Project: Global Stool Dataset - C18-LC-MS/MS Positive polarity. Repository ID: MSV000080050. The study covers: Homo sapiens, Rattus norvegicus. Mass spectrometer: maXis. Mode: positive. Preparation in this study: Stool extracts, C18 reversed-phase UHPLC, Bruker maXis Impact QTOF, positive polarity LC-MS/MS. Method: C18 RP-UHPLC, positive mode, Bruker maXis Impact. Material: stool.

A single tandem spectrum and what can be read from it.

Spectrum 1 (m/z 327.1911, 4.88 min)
49.0342 52
96.0792 79
98.0660 46
101.9651 45
105.0702 96 C8H9+
107.0880 48
110.0914 53
111.0486 48
114.0542 219 C5H8NO2+
115.0602 82
117.0020 47
122.0603 48 C7H8NO+
122.0975 57
124.0708 72
126.0537 315 C6H8NO2+
126.0911 61 C7H12NO+
138.0625 50
140.0689 104
140.1051 89
160.0750 45 C10H10NO+
162.1024 58
167.0750 55
168.1007 507 C9H14NO2+
169.1088 73
179.0173 78
180.1038 56
182.1170 999 C10H16NO2+
183.1167 179 C14H15+
191.0337 55
201.0487 47
207.1128 50 C11H15N2O2+
223.0146 56
236.1651 56 C14H22NO2+ loss of C2H5NO3
247.0786 62
248.1156 53
253.0939 54
Assignment: Best ion formula, uncertain: C16H27N2O5+. (p = 0.54)
